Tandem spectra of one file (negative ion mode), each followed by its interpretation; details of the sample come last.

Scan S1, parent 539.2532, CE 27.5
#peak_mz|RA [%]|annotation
539.253|100|C24H43O11S- precursor
80.965|63|HO3S-
94.981|14|CH3O3S-
225.007|13|C6H9O7S-
164.986|11|C4H5O5S-
79.957|9|
71.014|7|C3H3O2-
148.991|7|C4H5O4S-
78.986|6|CH3O2S-
152.986|5|C3H5O5S-
134.976|4|C3H3O4S-
85.029|4|C4H5O2-
106.981|4|C2H3O3S-
299.044|3|
125.024|3|C6H5O3-
87.009|2|
122.976|2|
206.997|2|
239.201|2|
101.024|2|
Interpretation: C24H43O11S-; most likely C24H44O11S as [M-H]-. No structure assigned. Class: Glycerolipids. (p = 0.93).

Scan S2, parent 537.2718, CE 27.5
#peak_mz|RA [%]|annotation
59.014|100|C2H3O2-
71.014|28|C3H3O2-
113.024|24|C5H5O3-
161.045|15|C6H9O5-
101.024|15|C4H5O3-
505.180|14|
85.030|14|C4H5O2-
461.191|13|
145.030|12|C9H5O2-
135.045|11|C8H7O2-
161.025|10|C9H5O3-
73.029|6|C3H5O2-
459.239|6|C26H35O7-
89.024|6|C3H5O3-
152.072|6|
123.045|6|C7H7O2-
133.029|4|C8H5O2-
339.051|4|
296.112|4|
179.035|4|
315.196|4|
117.034|4|
295.109|3|
72.993|3|
83.014|3|
122.061|3|
99.009|3|
95.014|3|
Interpretation: C28H41O10-; most likely C28H42O10 as [M-H]-. No structure assigned. (p = 0.89).

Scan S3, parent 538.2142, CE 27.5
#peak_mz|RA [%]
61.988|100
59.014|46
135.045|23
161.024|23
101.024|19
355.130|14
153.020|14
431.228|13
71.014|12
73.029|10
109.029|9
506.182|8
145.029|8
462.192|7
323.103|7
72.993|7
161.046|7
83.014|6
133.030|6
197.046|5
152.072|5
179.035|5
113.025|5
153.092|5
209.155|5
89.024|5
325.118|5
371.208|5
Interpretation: Fragments with one fitting formula: 152.072 C8H10NO2-, 113.025 C5H5O3-, 109.029 C6H5O2-, 101.024 C4H5O3-, 83.014 C4H3O2-, 73.029 C3H5O2-, 72.993 C2HO3-, 71.014 C3H3O2-, 59.014 C2H3O2-.

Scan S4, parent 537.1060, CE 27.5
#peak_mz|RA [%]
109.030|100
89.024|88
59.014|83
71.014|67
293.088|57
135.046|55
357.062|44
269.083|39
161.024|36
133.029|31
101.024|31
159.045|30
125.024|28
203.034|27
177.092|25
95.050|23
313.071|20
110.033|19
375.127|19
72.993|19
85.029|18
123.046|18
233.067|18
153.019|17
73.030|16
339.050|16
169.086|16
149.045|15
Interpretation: Fragments with one fitting formula: 125.024 C6H5O3-, 123.046 C7H7O2-, 109.030 C6H5O2-, 101.024 C4H5O3-, 95.050 C6H7O-, 89.024 C3H5O3-, 85.029 C4H5O2-, 73.030 C3H5O2-, 72.993 C2HO3-, 71.014 C3H3O2-, 59.014 C2H3O2-.

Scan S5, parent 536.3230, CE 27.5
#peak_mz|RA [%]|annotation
59.014|100|C2H3O2-
61.988|32|
61.018|18|
60.017|17|
69.888|3|
161.025|2|
Interpretation: Best ion formula, uncertain: C29H46NO8-. (p = 0.54).

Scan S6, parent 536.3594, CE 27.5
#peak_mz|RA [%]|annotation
61.988|100|
59.014|49|C2H3O2-
78.959|4|
421.707|3|
71.941|3|
Interpretation: Best ion formula, uncertain: C30H50NO7-. (p = 0.74).

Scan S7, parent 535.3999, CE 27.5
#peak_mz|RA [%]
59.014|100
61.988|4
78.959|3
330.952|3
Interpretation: Fragments with one fitting formula: 59.014 C2H3O2-. Formula candidates: C32H55O6-, score 0.64. The first would be C32H56O6 as [M-H]-.

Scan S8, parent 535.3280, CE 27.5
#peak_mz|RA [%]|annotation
535.328|100|C30H47O8- precursor
505.317|48|C29H45O7-
405.265|29|C24H37O5-
161.024|27|C9H5O3-
135.045|19|C8H7O2-
59.014|17|C2H3O2-
145.030|17|C9H5O2-
133.030|9|C8H5O2-
61.988|9|
179.035|8|C9H7O4-
506.320|7|
72.993|6|C2HO3-
117.035|6|C8H5O-
373.094|5|
87.045|5|C4H7O2-
71.014|4|C3H3O2-
163.040|4|C9H7O3-
119.050|4|C8H7O-
445.298|4|C27H41O5-
85.030|3|C4H5O2-
101.024|3|C4H5O3-
109.029|3|C6H5O2-
123.045|3|C7H7O2-
355.045|3|
437.308|3|C29H41O3-
197.045|3|C9H9O5-
177.019|3|C9H5O4-
113.025|2|C5H5O3-
Interpretation: Best ion formula, uncertain: C30H47O8-. (p = 0.87).

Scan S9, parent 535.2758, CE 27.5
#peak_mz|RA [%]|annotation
59.014|100|C2H3O2-
135.045|34|C8H7O2-
71.014|34|C3H3O2-
101.025|27|C4H5O3-
153.019|27|C7H5O4-
401.270|26|
161.025|22|C9H5O3-
89.024|21|C3H5O3-
415.234|20|C21H35O8-
109.030|17|C6H5O2-
113.025|17|C5H5O3-
373.187|17|C18H29O8-
61.988|17|
337.035|16|
433.245|15|C21H37O9-
85.030|12|C4H5O2-
161.045|11|C6H9O5-
73.030|10|C3H5O2-
147.045|10|C9H7O2-
133.030|9|C8H5O2-
119.035|9|C4H7O4-
311.056|9|
179.035|8|C9H7O4-
72.993|8|C2HO3-
269.082|6|
229.014|6|
493.230|6|C22H37O12-
267.066|6|
Interpretation: Best ion formula, uncertain: C25H43O12-. (p = 0.83).

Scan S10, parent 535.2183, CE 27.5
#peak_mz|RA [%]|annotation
123.045|100|C7H7O2-
145.029|86|C9H5O2-
535.218|73|C27H35O11- precursor
59.014|39|C2H3O2-
117.035|29|C8H5O-
135.045|18|C8H7O2-
161.024|18|C9H5O3-
187.113|14|C13H15O-
163.040|13|C9H7O3-
161.097|12|C11H13O-
119.050|11|C8H7O-
197.045|10|C9H9O5-
205.123|10|C13H17O2-
189.092|9|C12H13O2-
72.993|9|C2HO3-
179.035|8|C9H7O4-
107.050|6|C7H7O-
133.030|6|C8H5O2-
71.014|6|C3H3O2-
161.133|6|C12H17-
101.024|5|C4H5O3-
87.009|5|C3H3O3-
73.030|5|C3H5O2-
249.113|5|C14H17O4-
95.050|4|C6H7O-
475.198|4|
267.123|4|
146.033|4|
Interpretation: C27H35O11-; most likely C27H36O11 as [M-H]-. No structure assigned. (p = 0.81).

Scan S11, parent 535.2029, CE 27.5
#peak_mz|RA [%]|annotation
535.203|100|C23H35O14- precursor
177.092|41|C11H13O2-
109.030|25|C6H5O2-
59.014|23|C2H3O2-
95.050|19|C6H7O-
357.062|13|
89.024|12|C3H5O3-
83.050|11|C5H7O-
269.082|9|C16H13O4-
71.014|9|C3H3O2-
109.066|9|C7H9O-
81.035|8|C5H5O-
135.082|7|C9H11O-
221.081|7|C12H13O4-
313.114|7|C11H21O10-
313.072|7|
159.045|6|C10H7O2-
203.035|5|C11H7O4-
123.045|5|C7H7O2-
239.092|5|C12H15O5-
101.024|5|C4H5O3-
119.035|5|C4H7O4-
151.062|4|C5H11O5-
159.082|4|C11H11O-
135.046|4|C8H7O2-
311.056|4|
113.025|4|C5H5O3-
175.076|3|C11H11O2-
Interpretation: Best ion formula, uncertain: C23H35O14-. (p = 0.81).

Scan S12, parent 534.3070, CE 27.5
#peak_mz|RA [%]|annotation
59.014|100|C2H3O2-
161.024|93|C9H5O3-
133.030|39|C8H5O2-
61.988|26|
60.017|14|
61.018|13|
135.045|10|C8H7O2-
179.035|9|C9H7O4-
72.993|3|
132.022|2|
475.197|2|
Interpretation: Best ion formula, uncertain: C29H44NO8-. (p = 0.71).

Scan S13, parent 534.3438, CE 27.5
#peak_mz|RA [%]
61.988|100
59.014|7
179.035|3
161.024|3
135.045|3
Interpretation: Fragments with one fitting formula: 59.014 C2H3O2-. Formula candidates: C30H48NO7-, score 0.89.

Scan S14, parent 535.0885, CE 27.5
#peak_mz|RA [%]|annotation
109.030|100|C6H5O2-
177.092|69|
59.014|56|C2H3O2-
357.061|51|
269.082|34|C16H13O4-
95.050|33|C6H7O-
159.045|31|C10H7O2-
203.035|24|C11H7O4-
89.024|24|C3H5O3-
71.014|22|C3H3O2-
313.072|22|C17H13O6-
177.019|17|C9H5O4-
81.035|17|C5H5O-
109.066|17|C7H9O-
83.050|15|C5H7O-
311.056|15|C17H11O6-
161.024|15|C9H5O3-
135.045|15|C8H7O2-
135.081|15|
101.025|12|C4H5O3-
123.046|12|C7H7O2-
221.082|12|
313.114|12|
147.045|11|C9H7O2-
151.061|11|
195.103|11|
239.092|10|
175.040|10|C10H7O3-
Interpretation: Best ion formula, uncertain: C27H19O12-. (p = 0.83).
Ranked candidates for C27H20O12 [M-H]-: Sagecoumarin, O=C(C=Cc1ccc(Oc2cc3cc(O)c(O)cc3oc2=O)c(O)c1)OC(Cc1ccc(O)c(O)c1)C(=O)O 17%; other 83%

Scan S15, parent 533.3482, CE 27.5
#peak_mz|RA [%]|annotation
59.014|100|C2H3O2-
455.316|5|
61.988|4|
403.249|3|
161.025|3|
Interpretation: Best ion formula, uncertain: C31H49O7-. (p = 0.76).

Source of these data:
Organism listed for the study: Perilla frutescens
Mass spectrometer: Q Exactive
Dataset: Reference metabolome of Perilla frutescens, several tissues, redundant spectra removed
